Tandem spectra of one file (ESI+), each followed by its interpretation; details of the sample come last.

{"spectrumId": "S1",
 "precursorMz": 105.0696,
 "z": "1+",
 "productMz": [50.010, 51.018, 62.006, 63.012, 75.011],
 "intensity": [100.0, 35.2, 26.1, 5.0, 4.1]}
The ion is C8H9+. Much of the strong signal is not assigned to this ion. It comes off at 2.0 min.

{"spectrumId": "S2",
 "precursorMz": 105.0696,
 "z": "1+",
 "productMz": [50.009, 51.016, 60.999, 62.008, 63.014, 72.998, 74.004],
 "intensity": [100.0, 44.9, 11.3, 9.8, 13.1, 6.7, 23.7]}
The ion is C8H9+. Much of the strong signal is not assigned to this ion. It comes off at 2.0 min.

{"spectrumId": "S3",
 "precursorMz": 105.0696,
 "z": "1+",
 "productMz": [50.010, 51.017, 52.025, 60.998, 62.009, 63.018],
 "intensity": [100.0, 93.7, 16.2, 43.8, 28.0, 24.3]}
The ion is C8H9+. Much of the strong signal is not assigned to this ion. It comes off at 1.9 min.

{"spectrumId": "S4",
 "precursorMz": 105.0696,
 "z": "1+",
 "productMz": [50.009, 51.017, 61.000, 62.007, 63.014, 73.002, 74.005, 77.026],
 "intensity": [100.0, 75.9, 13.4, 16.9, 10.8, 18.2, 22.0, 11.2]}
The ion is C8H9+. Much of the strong signal is not assigned to this ion. It comes off at 2.0 min.

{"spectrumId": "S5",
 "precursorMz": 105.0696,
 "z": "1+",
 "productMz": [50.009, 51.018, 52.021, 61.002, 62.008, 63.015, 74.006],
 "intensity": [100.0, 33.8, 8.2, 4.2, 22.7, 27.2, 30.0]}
The ion is C8H9+. Much of the strong signal is not assigned to this ion. It comes off at 2.0 min.

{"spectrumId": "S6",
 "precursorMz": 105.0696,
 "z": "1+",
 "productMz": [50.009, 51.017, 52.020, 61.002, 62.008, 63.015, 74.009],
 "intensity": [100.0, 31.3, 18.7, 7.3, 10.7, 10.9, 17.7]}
The ion is C8H9+. Much of the strong signal is not assigned to this ion. It comes off at 2.0 min.

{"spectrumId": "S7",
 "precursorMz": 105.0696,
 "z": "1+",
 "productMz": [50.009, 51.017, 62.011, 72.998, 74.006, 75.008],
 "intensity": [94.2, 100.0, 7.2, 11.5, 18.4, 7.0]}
The ion is C8H9+. Much of the strong signal is not assigned to this ion. It comes off at 1.9 min.

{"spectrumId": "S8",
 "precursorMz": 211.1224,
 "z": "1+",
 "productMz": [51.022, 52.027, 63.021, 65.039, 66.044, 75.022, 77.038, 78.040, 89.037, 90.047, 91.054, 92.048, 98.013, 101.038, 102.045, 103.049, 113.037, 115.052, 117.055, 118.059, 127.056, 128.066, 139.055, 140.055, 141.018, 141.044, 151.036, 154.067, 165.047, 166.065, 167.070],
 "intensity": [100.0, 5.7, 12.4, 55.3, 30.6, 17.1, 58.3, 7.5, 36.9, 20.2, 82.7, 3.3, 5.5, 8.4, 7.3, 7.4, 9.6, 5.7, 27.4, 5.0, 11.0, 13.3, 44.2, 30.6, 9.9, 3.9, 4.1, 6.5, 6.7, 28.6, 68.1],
 "annotation": ["C4H3+", "", "C5H3+", "C5H5+", "", "", "C6H5+", "", "C7H5+", "", "C7H7+", "", "", "C8H5+", "", "", "C9H5+", "", "", "", "", "", "C11H7+", "", "", "", "", "", "", "C12H8N+", ""]}
Ion C14H15N2+, likely [M+H]+ of C14H14N2; structure open. It comes off at 1.9 min.
Ranked candidates for C14H14N2 [M+H]+: N,N-diphenylaziridin-1-amine, c1ccc(N(c2ccccc2)N2CC2)cc1 0.07 | 2-ethenyl-1,1-diphenylhydrazine, C=CNN(c1ccccc1)c1ccccc1 0.05 | something else 0.88

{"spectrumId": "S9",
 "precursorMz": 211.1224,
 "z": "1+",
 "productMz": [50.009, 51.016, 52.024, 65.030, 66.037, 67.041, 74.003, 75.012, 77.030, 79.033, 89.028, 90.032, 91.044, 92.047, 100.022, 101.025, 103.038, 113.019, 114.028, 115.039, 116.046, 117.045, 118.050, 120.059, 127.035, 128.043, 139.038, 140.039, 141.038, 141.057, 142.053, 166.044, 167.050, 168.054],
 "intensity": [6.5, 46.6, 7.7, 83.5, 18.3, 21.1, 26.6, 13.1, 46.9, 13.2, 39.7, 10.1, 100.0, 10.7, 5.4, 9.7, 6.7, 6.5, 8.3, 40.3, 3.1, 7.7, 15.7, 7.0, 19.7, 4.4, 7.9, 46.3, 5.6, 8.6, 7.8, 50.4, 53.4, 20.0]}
Tentative composition C14H15N2+. A better scan would help confirm this. Much of the strong signal is not assigned to this ion. It comes off at 1.9 min.

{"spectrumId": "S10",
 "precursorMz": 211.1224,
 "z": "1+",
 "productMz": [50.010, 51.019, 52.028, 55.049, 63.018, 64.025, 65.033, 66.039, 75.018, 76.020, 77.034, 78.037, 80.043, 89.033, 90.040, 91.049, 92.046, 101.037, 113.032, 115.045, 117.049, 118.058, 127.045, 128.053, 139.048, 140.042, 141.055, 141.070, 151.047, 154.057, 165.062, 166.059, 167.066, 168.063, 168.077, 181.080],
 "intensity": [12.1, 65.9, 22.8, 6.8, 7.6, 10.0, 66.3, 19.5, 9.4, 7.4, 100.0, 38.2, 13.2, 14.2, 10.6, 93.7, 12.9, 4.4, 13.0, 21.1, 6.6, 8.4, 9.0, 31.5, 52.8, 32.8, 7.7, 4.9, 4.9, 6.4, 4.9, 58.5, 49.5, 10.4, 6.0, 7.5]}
The ion is C14H15N2+. A better scan would help confirm this. Much of the strong signal is not assigned to this ion. It comes off at 1.9 min.

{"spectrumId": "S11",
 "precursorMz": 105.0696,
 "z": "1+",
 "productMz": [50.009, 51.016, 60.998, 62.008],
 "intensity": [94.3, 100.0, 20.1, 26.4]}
The ion is C8H9+. Much of the strong signal is not assigned to this ion. It comes off at 2.0 min.

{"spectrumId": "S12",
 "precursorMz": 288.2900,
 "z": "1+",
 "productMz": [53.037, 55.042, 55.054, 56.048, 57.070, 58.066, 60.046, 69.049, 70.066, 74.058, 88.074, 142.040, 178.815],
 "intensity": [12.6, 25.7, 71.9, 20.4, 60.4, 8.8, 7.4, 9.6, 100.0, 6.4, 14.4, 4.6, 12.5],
 "annotation": ["C4H5+", "", "C4H7+", "", "C4H9+", "", "", "", "", "", "", "", ""]}
Tentative composition C17H38NO2+. It comes off at 2.1 min.

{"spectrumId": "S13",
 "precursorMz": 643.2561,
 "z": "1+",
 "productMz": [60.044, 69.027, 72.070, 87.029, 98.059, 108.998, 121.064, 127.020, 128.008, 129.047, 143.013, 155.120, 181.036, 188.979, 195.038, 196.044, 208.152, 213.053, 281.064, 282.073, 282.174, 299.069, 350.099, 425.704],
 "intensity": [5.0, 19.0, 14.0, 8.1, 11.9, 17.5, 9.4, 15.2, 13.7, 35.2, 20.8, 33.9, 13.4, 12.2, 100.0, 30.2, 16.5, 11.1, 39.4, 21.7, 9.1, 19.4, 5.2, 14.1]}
Small ions: 60.044 C2H6NO+. It comes off at 2.0 min.

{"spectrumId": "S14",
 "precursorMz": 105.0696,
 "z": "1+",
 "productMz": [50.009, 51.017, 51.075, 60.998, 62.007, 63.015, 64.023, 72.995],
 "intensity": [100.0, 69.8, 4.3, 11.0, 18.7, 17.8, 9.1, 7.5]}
The ion is C8H9+. Much of the strong signal is not assigned to this ion. It comes off at 2.0 min.

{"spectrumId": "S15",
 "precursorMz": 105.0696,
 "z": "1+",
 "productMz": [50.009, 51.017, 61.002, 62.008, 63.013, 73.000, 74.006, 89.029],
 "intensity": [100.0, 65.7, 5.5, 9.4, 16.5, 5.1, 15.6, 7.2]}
The ion is C8H9+. Much of the strong signal is not assigned to this ion. It comes off at 2.0 min.

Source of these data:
Organism or sample type: Antarctic bacteria
Acquired on: Agilent QTOF
Study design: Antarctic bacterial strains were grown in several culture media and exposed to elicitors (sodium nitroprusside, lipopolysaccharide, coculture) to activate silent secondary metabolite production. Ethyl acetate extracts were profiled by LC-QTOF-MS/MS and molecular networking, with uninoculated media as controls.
Treatment: lipopolysaccharide (LPS)
Medium: ISP4
Project: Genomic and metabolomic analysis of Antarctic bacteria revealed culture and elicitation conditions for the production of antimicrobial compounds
